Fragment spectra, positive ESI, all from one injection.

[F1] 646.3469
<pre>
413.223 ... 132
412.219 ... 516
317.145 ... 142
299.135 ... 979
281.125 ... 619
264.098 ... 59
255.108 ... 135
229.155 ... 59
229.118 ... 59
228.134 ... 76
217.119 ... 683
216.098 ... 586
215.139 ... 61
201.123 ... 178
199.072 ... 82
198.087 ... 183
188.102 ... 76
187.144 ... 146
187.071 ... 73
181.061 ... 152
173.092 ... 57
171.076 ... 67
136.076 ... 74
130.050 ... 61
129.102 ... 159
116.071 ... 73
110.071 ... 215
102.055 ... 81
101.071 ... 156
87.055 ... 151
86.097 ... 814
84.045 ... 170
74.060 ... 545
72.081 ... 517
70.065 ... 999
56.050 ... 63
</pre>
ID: By mass alone: 130.050 C5H8NO3+, 116.071 C5H10NO2+, 102.055 C4H8NO2+, 101.071 C4H9N2O+, 87.055 C3H7N2O+, 86.097 C5H12N+, 84.045 C4H6NO+, 74.060 C3H8NO+, 72.081 C4H10N+, 70.065 C4H8N+, 56.050 C3H6N+. No formula scored well. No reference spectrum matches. It comes off at 1.8 min.

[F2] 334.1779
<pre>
334.175 ... 35
289.202 ... 54
263.141 ... 51 C11H23N2O3S+ loss of C3H5NO
188.071 ... 116
187.108 ... 46 C8H15N2O3+ loss of C6H13NOS
185.129 ... 227 C9H17N2O2+ loss of C5H11NO2S
158.137 ... 52
157.134 ... 736 C8H17N2O+ loss of C6H11NO3S
150.058 ... 229 C5H12NO2S+ loss of C9H16N2O2
146.060 ... 37
143.118 ... 70 C7H15N2O+ loss of C7H13NO3S
141.102 ... 45 C7H13N2O+ loss of C7H15NO3S
136.076 ... 38
133.032 ... 78 C5H9O2S+
129.102 ... 65 C6H13N2O+
123.044 ... 52 C7H7O2+
120.081 ... 100
116.071 ... 98 C5H10NO2+
110.072 ... 85 C5H8N3+
104.053 ... 100 C4H10NS+
102.055 ... 36
87.100 ... 63
86.097 ... 999 C5H12N+
84.081 ... 69 C5H10N+
84.045 ... 54 C4H6NO+
74.060 ... 32
72.081 ... 132 C4H10N+
70.065 ... 328 C4H8N+
56.050 ... 45 C3H6N+
</pre>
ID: [M+H]+ of C14H27N3O4S; a weak lead is Ala-Leu-Met, CSCCC(NC(=O)C(CC(C)C)NC(=O)C(C)N)C(=O)O or something close to it. Confidence 0.51. It comes off at 1.8 min.
Structure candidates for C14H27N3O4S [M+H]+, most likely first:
- Ala-Leu-Met, CSCCC(NC(=O)C(CC(C)C)NC(=O)C(C)N)C(=O)O: 0.20
- Ala-Ile-Met, CCC(C)C(NC(=O)C(C)N)C(=O)NC(CCSC)C(=O)O: 0.12
- not listed: 0.68

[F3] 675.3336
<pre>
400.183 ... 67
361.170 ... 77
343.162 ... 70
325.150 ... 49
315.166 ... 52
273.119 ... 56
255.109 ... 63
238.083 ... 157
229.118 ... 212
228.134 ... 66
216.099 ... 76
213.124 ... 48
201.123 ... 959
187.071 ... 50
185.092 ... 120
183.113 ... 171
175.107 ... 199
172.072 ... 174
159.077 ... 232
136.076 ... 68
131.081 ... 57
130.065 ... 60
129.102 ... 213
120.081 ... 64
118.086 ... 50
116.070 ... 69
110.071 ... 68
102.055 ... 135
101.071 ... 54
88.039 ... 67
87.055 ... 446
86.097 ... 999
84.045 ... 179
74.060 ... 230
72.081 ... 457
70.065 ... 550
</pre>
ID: By mass alone: 131.081 C5H11N2O2+, 130.065 C9H8N+, 116.070 C5H10NO2+, 102.055 C4H8NO2+, 101.071 C4H9N2O+, 88.039 C3H6NO2+, 87.055 C3H7N2O+, 86.097 C5H12N+, 84.045 C4H6NO+, 74.060 C3H8NO+, 72.081 C4H10N+, 70.065 C4H8N+. No formula scored well. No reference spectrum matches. It comes off at 1.8 min.

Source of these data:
Sample origin: Mus musculus
Acquired on: Q Exactive
Sample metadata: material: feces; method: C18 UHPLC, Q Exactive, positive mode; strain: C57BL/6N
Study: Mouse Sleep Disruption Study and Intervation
